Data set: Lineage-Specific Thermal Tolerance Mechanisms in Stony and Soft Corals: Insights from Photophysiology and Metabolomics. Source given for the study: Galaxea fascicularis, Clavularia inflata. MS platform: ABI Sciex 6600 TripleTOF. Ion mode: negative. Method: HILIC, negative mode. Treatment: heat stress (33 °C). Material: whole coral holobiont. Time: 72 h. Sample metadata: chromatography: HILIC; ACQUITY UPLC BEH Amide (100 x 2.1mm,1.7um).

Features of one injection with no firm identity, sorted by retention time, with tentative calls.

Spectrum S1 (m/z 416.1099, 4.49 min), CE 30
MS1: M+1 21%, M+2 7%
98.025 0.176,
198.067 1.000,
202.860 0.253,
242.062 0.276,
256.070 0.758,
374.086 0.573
Ranked ion formulas (unconfirmed): C19H18N3O8- (score 0.18, explains 88%).

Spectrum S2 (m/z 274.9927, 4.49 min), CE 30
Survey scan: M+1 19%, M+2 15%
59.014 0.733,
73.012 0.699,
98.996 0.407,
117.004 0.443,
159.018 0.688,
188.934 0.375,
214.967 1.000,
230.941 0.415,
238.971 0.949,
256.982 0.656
Reads as inorganic or metal-containing ion. This scan alone may not settle the call. Estimated probability 0.78.

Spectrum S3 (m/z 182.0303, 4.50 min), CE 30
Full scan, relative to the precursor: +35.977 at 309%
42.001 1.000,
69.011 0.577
Ion formula probably C4H8NO7-. Another ion of the same compound would help confirm this. Much of the strong signal is not assigned to this ion.

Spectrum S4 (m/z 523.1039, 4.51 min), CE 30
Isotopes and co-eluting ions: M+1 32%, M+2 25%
216.997 0.250 "C7H5O8-",
381.095 0.882 "C21H17O7-",
387.069 1.000 "C19H15O9-",
387.086 0.222,
403.063 0.567 "C19H15O10-",
463.071 0.607,
463.086 0.608 "C21H19O12-"
Ion formula probably C23H23O14-. This scan alone may not settle the call. Estimated probability 0.84.

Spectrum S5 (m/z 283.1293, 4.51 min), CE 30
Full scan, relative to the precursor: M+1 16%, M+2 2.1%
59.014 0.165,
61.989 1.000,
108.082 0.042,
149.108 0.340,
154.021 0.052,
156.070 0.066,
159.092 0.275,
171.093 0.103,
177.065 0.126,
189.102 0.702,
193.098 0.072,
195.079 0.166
Ranked ion formulas (unconfirmed): C13H19N2O5- (score 0.62, explains 89%). If C13H19N2O5-: peaks explained: 195.079 C9H11N2O3-, 193.098 C10H13N2O2-, 189.102 C11H13N2O-, 177.065 C9H9N2O2-, 171.093 C11H11N2-, 159.092 C10H11N2-, 149.108 C9H13N2-, 108.082 C7H10N-, 59.014 C2H3O2-.

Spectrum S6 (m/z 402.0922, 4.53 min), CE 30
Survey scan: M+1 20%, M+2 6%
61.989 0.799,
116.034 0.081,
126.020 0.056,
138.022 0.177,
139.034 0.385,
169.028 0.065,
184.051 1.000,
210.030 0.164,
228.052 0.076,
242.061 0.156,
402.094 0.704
Small ions: 116.034 C4H6NO3-. Ranked ion formulas (unconfirmed): C18H16N3O8- (score 0.47, explains 100%); C19H20N3O3S2- (score 0.24, explains 100%); C22H16N3O3S- (score 0.09, explains 100%).

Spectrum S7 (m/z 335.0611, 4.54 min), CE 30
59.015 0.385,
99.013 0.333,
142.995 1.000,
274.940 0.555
Ion formula probably C12H15O11-. This scan alone may not settle the call. Much of the strong signal is not assigned to this ion.

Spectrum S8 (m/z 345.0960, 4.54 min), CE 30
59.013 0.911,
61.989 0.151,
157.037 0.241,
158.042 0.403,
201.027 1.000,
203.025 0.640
Small ions: 59.013 C2H3O2-. Ranked ion formulas (unconfirmed): C12H18N4O6P- (score 0.15, explains 100%). The spectrum may be mixed.

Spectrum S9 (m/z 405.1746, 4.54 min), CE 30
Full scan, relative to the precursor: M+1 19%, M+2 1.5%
143.045 0.238 "C5H7N2O3-",
164.070 0.425,
217.138 0.098,
261.125 1.000 "C14H17N2O3-",
331.166 0.322 "C18H23N2O4-",
331.183 0.241,
405.177 0.890 "precursor"
Ion C19H25N4O6-, likely [M-H]- of C19H26N4O6; structure open. This scan alone may not settle the call. Estimated probability 0.77.
Ranked candidates for C19H26N4O6 [M-H]-: NC(CO)C(=O)NCC(=O)N1CCCC1C(=O)NC(Cc1ccccc1)C(=O)O (in silico) 0.11; other 0.89

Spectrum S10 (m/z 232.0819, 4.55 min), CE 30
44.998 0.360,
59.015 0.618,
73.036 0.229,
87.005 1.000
Ion formula probably C9H14NO6-. Much of the strong signal is not assigned to this ion.

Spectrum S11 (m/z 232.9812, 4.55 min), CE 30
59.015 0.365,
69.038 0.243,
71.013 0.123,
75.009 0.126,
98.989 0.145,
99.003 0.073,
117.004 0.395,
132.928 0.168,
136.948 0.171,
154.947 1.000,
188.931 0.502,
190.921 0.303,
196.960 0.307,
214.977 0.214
Reads as inorganic or metal-containing ion. This scan alone may not settle the call. Estimated probability 0.78. The spectrum may be mixed.

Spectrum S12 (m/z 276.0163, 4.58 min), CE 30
59.014 1.000 "C2H3O2-",
73.029 0.494 "C3H5O2-",
135.043 0.420 "C8H7O2-"
Ion C9H10NO7S-, likely [M-H]- of C9H11NO7S; structure open. This scan alone may not settle the call. Estimated probability 0.75. The spectrum may be mixed.

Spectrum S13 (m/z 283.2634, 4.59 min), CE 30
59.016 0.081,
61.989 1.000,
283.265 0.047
Ion formula probably C18H35O2-. Much of the strong signal is not assigned to this ion. The spectrum may be mixed.

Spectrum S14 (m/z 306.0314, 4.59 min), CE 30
46.997 0.390 "CH3S-",
61.990 0.149,
148.041 1.000 "C8H6NO2-"
Ion formula probably C10H12NO8S-. Another ion of the same compound would help confirm this. Estimated probability 0.75.

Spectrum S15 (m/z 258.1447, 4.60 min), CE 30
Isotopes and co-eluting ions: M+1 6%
59.012 0.490,
61.989 0.785,
130.089 1.000 "C6H12NO2-",
143.115 0.191,
155.113 0.198,
196.146 0.223 "C10H18N3O-"
The ion is C11H20N3O4-. This scan alone may not settle the call. Estimated probability 0.91.
